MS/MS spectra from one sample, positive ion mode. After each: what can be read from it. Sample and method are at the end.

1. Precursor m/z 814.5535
104.1164 5
120.9799 5
135.1209 5
163.0672 5
164.0103 6 C4H7NO4P+
183.9734 5
184.0756 100 C12H10NO+
185.0803 7
201.1226 5
208.0008 12 C5H7NO6P+
223.0908 4
239.1838 5
245.1164 5 C15H17O3+
253.2715 6
269.0063 4 C7H10O9P+
283.1611 5
289.1768 5
317.2156 6
320.1965 4
339.2831 6
341.2986 8
391.1678 6
413.2755 4
505.3359 6
513.2086 5
517.3915 4 C32H53O5+
525.3253 5
588.3477 4
607.1846 4
609.3270 5
613.4589 5 C35H66O6P+
648.1707 4
671.4997 5 C38H72O7P+
757.5632 7
797.5504 5
814.5544 11 C44H81NO10P+ precursor
Call: Ion formula probably C44H81NO10P+. This scan alone may not settle the call. Estimated probability 0.77. RT 528 s.
Possible structures (probability): p-isopgf2-pc, CCCCCCCCCCCCCCCC(=O)OCC(COP(=O)([O-])OCC[N+](C)(C)C)OC(=O)CCCC=CCC1C(O)CC(O)C1C=CC(O)CCCCC as [M+H-H2O]+: 5%; CCCCCCCCC=CCCCCCCC=COCC(COP(=O)([O-])OCC[N+](C)(C)C)OC(=O)CC=CCC1C(O)CC(O)C1C=CC(O)CCCCC as [M+H]+: 3%; CCCCCCC=CCCCCCCCCC=COCC(COP(=O)([O-])OCC[N+](C)(C)C)OC(=O)CC=CCC1C(O)CC(O)C1C=CC(O)CCCCC as [M+H]+: 3%; none of these: 89%

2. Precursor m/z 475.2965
91.0717 9
98.9357 10
101.0005 8 H6O4P+
110.1354 7
122.0762 9
123.1238 8
127.0586 10
130.9917 6
133.0907 7
153.0573 13
161.1312 8
181.1240 10
197.0869 7
199.1121 6 C14H15O+
205.0772 9
205.1085 6
227.1619 8
228.8938 6
251.0478 100
252.0535 28
271.1689 7
275.2693 7
280.1487 6
307.1098 96 C16H20O4P+
308.1112 32
311.2571 8
363.1706 68 C20H28O4P+
364.1765 12
365.1856 10 C20H30O4P+
376.2504 7
381.1991 9
387.1797 6
419.2342 10 C24H36O4P+
421.3154 7
427.3593 7
473.2810 6
Call: Ion C28H44O4P+, likely [M+H]+ of C28H43O4P; structure open. Class: Organic phosphoric acids and derivatives. Estimated probability 0.77. RT 522 s.
Possible structures for C28H43O4P [M+H]+ (probability): CC(C)(C)CC(C)(C)c1ccc(OP(=O)(O)Oc2ccc(C(C)(C)CC(C)(C)C)cc2)cc1: 20%; bis(2,4-ditert-butylphenyl) hydrogen phosphate, CC(C)(C)c1ccc(OP(=O)(O)Oc2ccc(C(C)(C)C)cc2C(C)(C)C)c(C(C)(C)C)c1: 8%; bis(4-tert-butylphenyl) 2-ethylhexyl phosphate, CCCCC(CC)COP(=O)(Oc1ccc(C(C)(C)C)cc1)Oc1ccc(C(C)(C)C)cc1: 3%; none of these: 69%

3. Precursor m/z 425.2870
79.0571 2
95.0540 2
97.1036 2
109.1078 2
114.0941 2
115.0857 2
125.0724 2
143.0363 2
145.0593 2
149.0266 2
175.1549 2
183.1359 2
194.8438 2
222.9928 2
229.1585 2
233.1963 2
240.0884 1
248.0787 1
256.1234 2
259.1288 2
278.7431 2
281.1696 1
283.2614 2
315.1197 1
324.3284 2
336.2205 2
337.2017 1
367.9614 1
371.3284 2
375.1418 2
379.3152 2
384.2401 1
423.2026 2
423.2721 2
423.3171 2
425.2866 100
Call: Ion formula probably C22H42NaO6+. Another ion of the same compound would help confirm this. RT 521 s.

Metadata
Sample origin: Mus musculus
MS platform: maXis
Extract: ethanol-water (9:1)
Health: healthy
Sex: female
Genotype: specific pathogen free
Method: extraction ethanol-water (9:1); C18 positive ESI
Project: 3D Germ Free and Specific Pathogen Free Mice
